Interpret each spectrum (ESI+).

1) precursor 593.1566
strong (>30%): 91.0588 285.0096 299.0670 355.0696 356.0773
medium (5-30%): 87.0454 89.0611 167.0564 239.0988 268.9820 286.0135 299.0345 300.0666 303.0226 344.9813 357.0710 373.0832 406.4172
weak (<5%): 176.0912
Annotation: Likely siloxane background ion. Confidence 0.95. It comes off at 4.9 min.

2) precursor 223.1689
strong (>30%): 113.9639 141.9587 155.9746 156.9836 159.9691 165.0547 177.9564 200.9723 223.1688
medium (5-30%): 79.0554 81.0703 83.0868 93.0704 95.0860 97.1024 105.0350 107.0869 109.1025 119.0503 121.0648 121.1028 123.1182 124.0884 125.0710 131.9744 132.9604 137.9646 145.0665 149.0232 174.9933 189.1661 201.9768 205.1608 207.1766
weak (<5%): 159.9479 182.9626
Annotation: Ion formula probably C14H23O2+. Some main peaks are unassigned, so the spectrum may be mixed. It comes off at 5.1 min.

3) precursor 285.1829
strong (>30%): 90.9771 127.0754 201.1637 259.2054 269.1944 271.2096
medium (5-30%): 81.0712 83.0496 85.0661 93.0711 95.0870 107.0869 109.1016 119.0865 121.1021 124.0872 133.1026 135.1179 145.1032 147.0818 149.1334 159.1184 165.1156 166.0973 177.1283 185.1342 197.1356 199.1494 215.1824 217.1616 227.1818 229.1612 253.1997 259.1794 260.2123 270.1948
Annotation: Fragments with one fitting formula: 149.1334 C11H17+, 127.0754 C7H11O2+, 124.0872 C6H10N3+, 121.1021 C9H13+, 109.1016 C8H13+, 83.0496 C5H7O+. Formula: undetermined. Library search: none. It comes off at 5.1 min.

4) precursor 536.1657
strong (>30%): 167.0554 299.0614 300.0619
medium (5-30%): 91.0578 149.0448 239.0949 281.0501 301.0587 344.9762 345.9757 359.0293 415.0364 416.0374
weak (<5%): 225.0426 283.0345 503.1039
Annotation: Likely siloxane background ion. Confidence 0.95. It comes off at 5.1 min.

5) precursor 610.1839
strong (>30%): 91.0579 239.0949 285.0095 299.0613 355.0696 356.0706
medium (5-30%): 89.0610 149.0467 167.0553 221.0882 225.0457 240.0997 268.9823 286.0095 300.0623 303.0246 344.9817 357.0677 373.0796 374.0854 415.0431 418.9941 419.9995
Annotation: Likely siloxane background ion. Confidence 0.95. It comes off at 5.1 min.

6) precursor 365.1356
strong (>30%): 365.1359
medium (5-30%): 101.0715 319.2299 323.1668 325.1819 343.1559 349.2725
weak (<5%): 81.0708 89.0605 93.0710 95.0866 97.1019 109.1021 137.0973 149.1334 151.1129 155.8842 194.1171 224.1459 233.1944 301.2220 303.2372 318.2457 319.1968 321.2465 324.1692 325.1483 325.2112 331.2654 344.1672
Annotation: Ion formula C20H22NaO5+; adduct and structure open. This scan alone may not settle the call. It comes off at 5.2 min.

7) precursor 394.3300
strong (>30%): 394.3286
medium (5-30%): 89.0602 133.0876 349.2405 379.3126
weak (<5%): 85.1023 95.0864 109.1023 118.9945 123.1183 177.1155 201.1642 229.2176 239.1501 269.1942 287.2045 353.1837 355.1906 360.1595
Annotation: Ion formula probably C22H45NNaO3+. This ion alone may not settle the call. Confidence 0.79. It comes off at 5.3 min.
Annotated peaks: 85.1023 = C6H13+ | 95.0864 = C7H11+ | 109.1023 = C8H13+ | 201.1642 = C15H21+ | 229.2176 = C14H29O2+ | 394.3286 = precursor

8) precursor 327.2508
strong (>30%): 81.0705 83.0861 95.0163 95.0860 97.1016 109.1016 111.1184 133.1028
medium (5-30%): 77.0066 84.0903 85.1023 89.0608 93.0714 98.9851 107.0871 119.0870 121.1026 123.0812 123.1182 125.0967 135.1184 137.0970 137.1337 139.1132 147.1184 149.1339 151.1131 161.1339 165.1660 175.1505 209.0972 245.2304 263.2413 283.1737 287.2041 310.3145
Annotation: Ion formula probably C17H36NaO4+. This ion alone may not settle the call. It comes off at 5.3 min.

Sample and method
Instrument: Q Exactive
Run type: blank
Project: MS Human Habitat Group 4
Accession: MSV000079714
